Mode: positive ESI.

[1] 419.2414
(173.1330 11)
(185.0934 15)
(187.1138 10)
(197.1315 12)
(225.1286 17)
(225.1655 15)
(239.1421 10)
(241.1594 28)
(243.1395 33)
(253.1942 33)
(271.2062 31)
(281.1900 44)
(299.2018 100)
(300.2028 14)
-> Unassigned. Elutes at 4.1 min.

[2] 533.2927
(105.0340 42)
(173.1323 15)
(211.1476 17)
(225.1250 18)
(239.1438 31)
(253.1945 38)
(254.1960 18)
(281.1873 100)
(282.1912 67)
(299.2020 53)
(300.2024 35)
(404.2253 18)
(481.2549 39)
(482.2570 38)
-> The ion is C29H42NO8+. What was isolated is the M+1 isotope of that ion. Elutes at 4.2 min.

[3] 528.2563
(105.0353 13)
(157.1001 15) [C12H13+]
(161.0949 15) [C11H13O+]
(173.0970 13)
(237.1300 13)
(237.1563 14)
(247.1518 12) [C12H23O5+]
(265.1554 22) [C19H21O+]
(283.1697 35)
(293.1547 91)
(311.1619 100) [C20H23O3+]
(329.1708 35) [C20H25O4+]
(451.2036 23)
(528.2620 20) [C29H38NO8+ (precursor)]
-> Tentative composition C29H38NO8+. Likely class: Prenol lipids. Elutes at 4.2 min.

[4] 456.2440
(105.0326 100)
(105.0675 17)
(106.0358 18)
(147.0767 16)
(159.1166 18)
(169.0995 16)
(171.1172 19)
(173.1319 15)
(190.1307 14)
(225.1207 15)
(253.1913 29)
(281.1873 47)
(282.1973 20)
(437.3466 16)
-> Tentative composition C27H35O6+. What was isolated is the M+1 isotope of that ion. Elutes at 4.2 min.

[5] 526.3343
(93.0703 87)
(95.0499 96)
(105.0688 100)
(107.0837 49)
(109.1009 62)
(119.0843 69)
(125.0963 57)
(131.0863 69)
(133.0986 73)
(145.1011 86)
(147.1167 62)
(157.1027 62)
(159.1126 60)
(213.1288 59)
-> By mass alone: 147.1167 C11H15+, 145.1011 C11H13+, 125.0963 C8H13O+, 119.0843 C9H11+, 109.1009 C8H13+, 105.0688 C8H9+, 93.0703 C7H9+. Elutes at 4.2 min.

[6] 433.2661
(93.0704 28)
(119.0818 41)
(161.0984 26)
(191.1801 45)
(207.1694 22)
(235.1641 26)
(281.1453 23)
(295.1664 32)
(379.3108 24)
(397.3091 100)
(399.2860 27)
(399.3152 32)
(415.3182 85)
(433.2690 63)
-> By mass alone: 93.0704 C7H9+. Elutes at 4.3 min.

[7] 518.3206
(104.1080 6)
(184.0725 100) [C5H15NO4P+]
(184.1012 4)
(209.1225 3)
(279.1760 4)
(296.1742 4)
(297.1824 3)
(313.1823 4)
(314.1826 11)
(315.1841 4)
(483.2997 4)
(500.3095 4)
(501.3181 5)
(518.3226 85) [C26H49NO7P+ (precursor)]
-> Tentatively the lipid LPC 18:3 (C26H48NO7P, [M+H]+). Elutes at 4.5 min.

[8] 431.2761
(119.0853 19) [C9H11+]
(133.0611 27)
(183.1181 11)
(197.1326 15) [C15H17+]
(209.1378 19) [C9H21O5+]
(225.1669 13)
(255.2060 19)
(265.1958 75)
(281.1379 14) [C15H21O5+]
(283.2022 100) [C20H27O+]
(284.2058 15)
(301.2149 36) [C20H29O2+]
(413.2796 16)
(431.2751 23) [C26H39O5+ (precursor)]
-> Tentative composition C26H39O5+. Elutes at 4.5 min.

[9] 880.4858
(109.0996 9) [C8H13+]
(121.1008 15)
(133.1023 12)
(155.1040 21)
(229.1430 100) [C12H21O4+]
(259.2004 19)
(333.2430 25) [C24H31N+•]
(349.2318 27)
(383.2341 22) [C28H31O+]
(423.2701 37) [C24H39O6+]
(424.2724 12)
(463.2979 18) [C34H39O+]
(503.3314 21) [C30H47O6+]
(505.3488 58) [C30H49O6+]
-> Tentative composition C42H74NO18+. Elutes at 4.5 min.

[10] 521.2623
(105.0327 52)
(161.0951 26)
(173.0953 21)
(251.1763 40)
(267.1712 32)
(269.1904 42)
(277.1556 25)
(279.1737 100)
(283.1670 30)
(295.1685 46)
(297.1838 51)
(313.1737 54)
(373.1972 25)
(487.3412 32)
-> Unknown. Elutes at 4.5 min.

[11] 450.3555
(151.0736 14) [C9H11O2+]
(185.1161 7) [C10H17O3+]
(189.1634 7) [C14H21+]
(191.1740 11)
(207.1793 5)
(335.2607 8)
(381.2444 6)
(397.3075 89) [C27H41O2+ (loss of 2 H2O + NH3)]
(397.3750 5)
(398.3114 21)
(415.3160 44) [C27H43O3+ (loss of H2O + NH3)]
(416.3173 6)
(433.3303 100) [C27H45O4+ (loss of NH3)]
(434.3296 25)
-> Likely formula C27H44O4 ([M+NH4]+, ion C27H48NO4+). Elutes at 4.6 min.

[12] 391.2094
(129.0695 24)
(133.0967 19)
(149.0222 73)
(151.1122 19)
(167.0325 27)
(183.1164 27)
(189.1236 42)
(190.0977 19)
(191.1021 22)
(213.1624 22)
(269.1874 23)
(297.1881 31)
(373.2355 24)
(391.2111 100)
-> Tentative composition C22H31O6+. Elutes at 4.6 min.

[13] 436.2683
(161.0947 8) [C11H13O+]
(185.0939 11) [C13H13O+]
(189.0895 8) [C12H13O2+]
(197.1314 9) [C15H17+]
(225.1274 14) [C16H17O+]
(225.1638 10) [C17H21+]
(241.1563 23) [C17H21O+]
(243.1375 19) [C16H19O2+]
(253.1944 14) [C19H25+]
(271.2044 21) [C19H27O+]
(281.1883 37)
(299.2001 100) [C20H27O2+]
(300.2010 14)
(359.2205 11) [C22H31O4+ (loss of C2H7NO2)]
-> Tentative composition C24H38NO6+. Elutes at 4.6 min.

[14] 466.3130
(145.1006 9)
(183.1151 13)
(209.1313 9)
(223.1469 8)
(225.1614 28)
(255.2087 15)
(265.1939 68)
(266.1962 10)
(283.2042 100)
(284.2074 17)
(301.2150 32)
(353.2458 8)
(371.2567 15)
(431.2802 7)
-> Likely formula C26H40O6 ([M+NH4]+, ion C26H44NO6+). Much of the strong signal is not assigned to this ion. Elutes at 4.7 min.

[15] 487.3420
(109.0997 38) [C8H13+]
(123.1161 13) [C9H15+]
(133.1001 17)
(147.1163 13) [C11H15+]
(149.1309 12)
(171.1170 14)
(347.2215 18) [C21H31O4+]
(397.2726 14) [C26H37O3+ (loss of C4H10O2)]
(435.3238 17)
(451.3234 19)
(453.3363 24)
(469.3283 70) [C30H45O4+ (loss of H2O)]
(470.3379 45) [C30H46O4+•]
(487.3376 100) [C30H47O5+ (precursor)]
-> Tentative composition C30H47O5+. Elutes at 4.8 min.

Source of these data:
Species: Euphorbia lathyris
Mass spectrometer: Maxis II q-TOF
Preparation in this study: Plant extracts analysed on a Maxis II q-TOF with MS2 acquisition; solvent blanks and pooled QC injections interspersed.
Data set: Various plant parts
Accession: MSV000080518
